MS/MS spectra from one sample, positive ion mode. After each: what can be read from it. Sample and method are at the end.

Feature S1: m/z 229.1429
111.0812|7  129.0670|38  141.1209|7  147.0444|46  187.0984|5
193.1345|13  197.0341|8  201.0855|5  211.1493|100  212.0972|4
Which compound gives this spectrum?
Ion formula probably C12H21O4+. This scan alone may not settle the call. Much of the strong signal is not assigned to this ion. RT = 617 s

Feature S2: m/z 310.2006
93.1086|8  103.0928|5  105.0908|4 [C5H13O2+]  107.1119|5  121.1236|25
131.1129|18  149.0941|29 [C8H14NaO+]  157.0651|15  167.1347|5  251.1874|100
277.3210|7  278.2751|7
What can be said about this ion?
Ion formula probably C15H29NNaO4+. Another ion of the same compound would help confirm this. Confidence 0.51. RT = 618 s

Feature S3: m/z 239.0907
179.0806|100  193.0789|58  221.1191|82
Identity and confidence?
Ion formula probably C12H15O5+. This scan alone may not settle the call. Much of the strong signal is not assigned to this ion. RT = 618 s

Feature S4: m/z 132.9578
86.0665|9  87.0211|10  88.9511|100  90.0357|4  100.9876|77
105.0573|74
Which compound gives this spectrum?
Reads as inorganic or metal-containing ion. This scan alone may not settle the call. Confidence 0.68. RT = 618 s

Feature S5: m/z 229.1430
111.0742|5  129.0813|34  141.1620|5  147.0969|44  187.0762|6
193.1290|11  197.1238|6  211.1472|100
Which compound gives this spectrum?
Ion formula probably C12H21O4+. This scan alone may not settle the call. Much of the strong signal is not assigned to this ion. RT = 618 s

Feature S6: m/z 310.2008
93.1250|9  103.0982|4  105.0957|5  121.1456|26  131.1075|18 [C7H15O2+]
149.1251|30  157.0599|15  167.1104|6  251.1956|100 [C14H28NaO2+ loss of CHNO2]  277.2931|6
278.2798|6
Identity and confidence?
Ion formula probably C15H29NNaO4+. Another ion of the same compound would help confirm this. Confidence 0.80. RT = 618 s

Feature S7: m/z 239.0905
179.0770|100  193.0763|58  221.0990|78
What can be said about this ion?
Ion formula probably C12H15O5+. This scan alone may not settle the call. Much of the strong signal is not assigned to this ion. RT = 619 s

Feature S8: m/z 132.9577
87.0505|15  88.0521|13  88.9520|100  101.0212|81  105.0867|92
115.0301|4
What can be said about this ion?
Reads as inorganic or metal-containing ion. This scan alone may not settle the call. Confidence 0.71. RT = 619 s

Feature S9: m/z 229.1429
101.1002|4  111.0454|8 [C6H7O2+]  129.0868|37  141.1397|5  147.0572|48
187.1243|7  193.1067|13  196.9912|8  211.1348|100 [C12H19O3+ loss of H2O]
Best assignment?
Ion C12H21O4+, likely [M+H]+ of C12H20O4; structure open. Confidence 0.71. RT = 619 s

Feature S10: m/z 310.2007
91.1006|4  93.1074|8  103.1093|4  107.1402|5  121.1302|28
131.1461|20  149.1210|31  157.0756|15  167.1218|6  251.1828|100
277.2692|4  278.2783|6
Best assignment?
Ion formula probably C15H29NNaO4+. Another ion of the same compound would help confirm this. Much of the strong signal is not assigned to this ion. RT = 619 s

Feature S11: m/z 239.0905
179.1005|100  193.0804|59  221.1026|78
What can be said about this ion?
Ion formula probably C12H15O5+. This scan alone may not settle the call. Much of the strong signal is not assigned to this ion. RT = 620 s

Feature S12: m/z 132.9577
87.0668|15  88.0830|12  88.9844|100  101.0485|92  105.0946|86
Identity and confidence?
Reads as inorganic or metal-containing ion. This scan alone may not settle the call. Confidence 0.73. RT = 620 s

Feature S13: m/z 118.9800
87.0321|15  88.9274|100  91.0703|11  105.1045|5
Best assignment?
Reads as inorganic or metal-containing ion. This scan alone may not settle the call. Confidence 0.78. RT = 620 s

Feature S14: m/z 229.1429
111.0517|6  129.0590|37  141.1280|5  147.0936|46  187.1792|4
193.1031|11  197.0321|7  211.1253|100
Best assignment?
Ion formula probably C12H21O4+. This scan alone may not settle the call. Much of the strong signal is not assigned to this ion. RT = 620 s

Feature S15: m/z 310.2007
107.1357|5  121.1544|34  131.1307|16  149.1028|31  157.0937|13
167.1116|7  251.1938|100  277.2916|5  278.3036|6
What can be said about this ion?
Ion formula probably C15H29NNaO4+. Another ion of the same compound would help confirm this. Much of the strong signal is not assigned to this ion. RT = 620 s

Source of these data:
Organism: Homo sapiens
Acquired on: LTQ Orbitrap Velos (Thermo Scientific)
Material: maternal plasma
Title: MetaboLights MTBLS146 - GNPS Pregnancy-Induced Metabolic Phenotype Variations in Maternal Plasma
